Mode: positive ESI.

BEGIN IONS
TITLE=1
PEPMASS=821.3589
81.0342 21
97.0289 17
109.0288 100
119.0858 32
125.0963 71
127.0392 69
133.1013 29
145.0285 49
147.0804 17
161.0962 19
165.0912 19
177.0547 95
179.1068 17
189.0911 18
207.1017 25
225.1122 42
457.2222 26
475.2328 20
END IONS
Fragments with one fitting formula: 133.1013 C10H13+, 127.0392 C6H7O3+, 125.0963 C8H13O+, 119.0858 C9H11+, 109.0288 C6H5O2+, 97.0289 C5H5O2+, 81.0342 C5H5O+. No confident formula. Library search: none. CE 27.5.

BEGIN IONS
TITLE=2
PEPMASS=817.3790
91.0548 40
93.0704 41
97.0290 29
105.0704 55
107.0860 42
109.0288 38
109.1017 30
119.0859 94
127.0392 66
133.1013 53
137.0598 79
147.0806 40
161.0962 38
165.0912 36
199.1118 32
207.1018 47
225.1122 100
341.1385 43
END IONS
Fragments with one fitting formula: 133.1013 C10H13+, 127.0392 C6H7O3+, 119.0859 C9H11+, 109.1017 C8H13+, 109.0288 C6H5O2+, 107.0860 C8H11+, 105.0704 C8H9+, 97.0290 C5H5O2+, 93.0704 C7H9+, 91.0548 C7H7+. Possible markers: 91.0548 (benzyl or tropylium). No confident formula. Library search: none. CE 27.5.

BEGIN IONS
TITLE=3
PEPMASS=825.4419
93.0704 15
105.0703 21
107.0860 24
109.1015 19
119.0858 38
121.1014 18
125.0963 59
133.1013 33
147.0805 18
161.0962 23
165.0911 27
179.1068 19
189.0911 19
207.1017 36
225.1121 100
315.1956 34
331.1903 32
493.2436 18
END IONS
Fragments with one fitting formula: 133.1013 C10H13+, 125.0963 C8H13O+, 121.1014 C9H13+, 119.0858 C9H11+, 109.1015 C8H13+, 107.0860 C8H11+, 105.0703 C8H9+, 93.0704 C7H9+. No confident formula. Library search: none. CE 27.5.

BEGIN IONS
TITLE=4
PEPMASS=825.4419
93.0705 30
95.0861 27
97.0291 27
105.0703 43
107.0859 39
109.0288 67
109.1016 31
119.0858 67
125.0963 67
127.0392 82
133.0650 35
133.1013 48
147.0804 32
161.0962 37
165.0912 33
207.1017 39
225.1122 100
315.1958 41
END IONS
Fragments with one fitting formula: 133.1013 C10H13+, 127.0392 C6H7O3+, 125.0963 C8H13O+, 119.0858 C9H11+, 109.1016 C8H13+, 109.0288 C6H5O2+, 107.0859 C8H11+, 105.0703 C8H9+, 97.0291 C5H5O2+, 95.0861 C7H11+, 93.0705 C7H9+. No confident formula. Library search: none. CE 27.5.

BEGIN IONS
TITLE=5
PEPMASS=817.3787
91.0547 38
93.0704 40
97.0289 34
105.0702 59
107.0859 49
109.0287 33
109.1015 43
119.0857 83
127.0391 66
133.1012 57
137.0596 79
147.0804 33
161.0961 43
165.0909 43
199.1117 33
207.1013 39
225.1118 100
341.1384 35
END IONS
Fragments with one fitting formula: 133.1012 C10H13+, 127.0391 C6H7O3+, 119.0857 C9H11+, 109.1015 C8H13+, 109.0287 C6H5O2+, 107.0859 C8H11+, 105.0702 C8H9+, 97.0289 C5H5O2+, 93.0704 C7H9+, 91.0547 C7H7+. Possible markers: 91.0547 (benzyl or tropylium). No confident formula. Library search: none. CE 27.5.

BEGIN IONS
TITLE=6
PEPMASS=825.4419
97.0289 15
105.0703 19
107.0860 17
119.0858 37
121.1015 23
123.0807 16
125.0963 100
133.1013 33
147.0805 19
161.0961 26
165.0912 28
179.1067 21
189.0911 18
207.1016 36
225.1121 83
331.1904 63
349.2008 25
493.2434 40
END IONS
Fragments with one fitting formula: 133.1013 C10H13+, 125.0963 C8H13O+, 123.0807 C8H11O+, 121.1015 C9H13+, 119.0858 C9H11+, 107.0860 C8H11+, 105.0703 C8H9+, 97.0289 C5H5O2+. No confident formula. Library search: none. CE 27.5.

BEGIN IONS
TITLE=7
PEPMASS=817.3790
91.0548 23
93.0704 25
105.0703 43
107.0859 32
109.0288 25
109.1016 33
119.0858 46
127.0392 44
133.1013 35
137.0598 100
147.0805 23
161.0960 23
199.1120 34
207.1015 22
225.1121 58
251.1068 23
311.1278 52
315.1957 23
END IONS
Fragments with one fitting formula: 133.1013 C10H13+, 127.0392 C6H7O3+, 119.0858 C9H11+, 109.1016 C8H13+, 109.0288 C6H5O2+, 107.0859 C8H11+, 105.0703 C8H9+, 93.0704 C7H9+, 91.0548 C7H7+. Possible markers: 91.0548 (benzyl or tropylium). No confident formula. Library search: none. CE 27.5.

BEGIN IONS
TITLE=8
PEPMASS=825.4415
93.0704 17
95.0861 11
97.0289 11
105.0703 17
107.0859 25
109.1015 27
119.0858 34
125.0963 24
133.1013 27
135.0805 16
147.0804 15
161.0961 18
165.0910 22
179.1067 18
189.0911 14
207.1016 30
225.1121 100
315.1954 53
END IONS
Fragments with one fitting formula: 135.0805 C9H11O+, 133.1013 C10H13+, 125.0963 C8H13O+, 119.0858 C9H11+, 109.1015 C8H13+, 107.0859 C8H11+, 105.0703 C8H9+, 97.0289 C5H5O2+, 95.0861 C7H11+, 93.0704 C7H9+. No confident formula. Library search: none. CE 27.5.

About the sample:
Organism listed for the study: Solidago canadensis
Mass spectrometer: Q Exactive
Data set: Reference metabolome of Solidago canadensis, several tissues, redundant spectra removed
